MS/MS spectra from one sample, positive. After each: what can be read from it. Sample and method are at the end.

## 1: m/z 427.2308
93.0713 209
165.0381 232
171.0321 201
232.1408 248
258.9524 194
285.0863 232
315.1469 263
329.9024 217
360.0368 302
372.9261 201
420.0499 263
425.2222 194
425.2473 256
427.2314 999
The ion is C20H36NaO8+. This ion alone may not settle the call. Some main peaks are unassigned, so the spectrum may be mixed. Retention 4.2 min.

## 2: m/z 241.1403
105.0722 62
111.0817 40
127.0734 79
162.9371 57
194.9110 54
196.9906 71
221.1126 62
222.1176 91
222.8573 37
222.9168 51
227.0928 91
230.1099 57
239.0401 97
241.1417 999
The ion is C11H22NaO4+. This ion alone may not settle the call. Retention 4.2 min.

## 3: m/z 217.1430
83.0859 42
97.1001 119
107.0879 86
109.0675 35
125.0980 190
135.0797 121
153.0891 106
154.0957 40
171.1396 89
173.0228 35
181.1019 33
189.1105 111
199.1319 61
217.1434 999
Likely formula C11H20O4 ([M+H]+, ion C11H21O4+). This scan alone may not settle the call. (p = 0.92). Retention 4.3 min.
Peak assignments: 83.0859 = C6H11+ loss of C5H10O4; 97.1001 = C7H13+ loss of C4H8O4; 125.0980 = C8H13O+ loss of C3H8O3; 135.0797 = C9H11O+ loss of C2H10O3; 171.1396 = C10H19O2+ loss of CH2O2; 189.1105 = C9H17O4+ loss of C2H4; 199.1319 = C11H19O3+ loss of H2O; 217.1434 = precursor
Candidates for C11H20O4 [M+H]+, with the chance of each: azelaic acid monoethyl ester, CCOC(=O)CCCCCCCC(=O)O 0.49; Undecanedioic acid, O=C(O)CCCCCCCCCC(=O)O 0.03; none of these 0.48

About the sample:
Organism: Homo sapiens
Mass spectrometer: maXis
Preparation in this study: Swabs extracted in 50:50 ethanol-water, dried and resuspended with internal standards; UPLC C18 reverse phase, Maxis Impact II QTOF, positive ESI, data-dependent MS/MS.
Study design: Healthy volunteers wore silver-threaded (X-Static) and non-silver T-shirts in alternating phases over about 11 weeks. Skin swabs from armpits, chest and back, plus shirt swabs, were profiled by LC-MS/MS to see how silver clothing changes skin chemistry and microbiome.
Clinical group: healthy
Time: Week 6
Material: skin swab, upper back
Method: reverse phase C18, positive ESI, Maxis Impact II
Dataset: Lululemon clothes study
Tags: clothes, beauty
Repository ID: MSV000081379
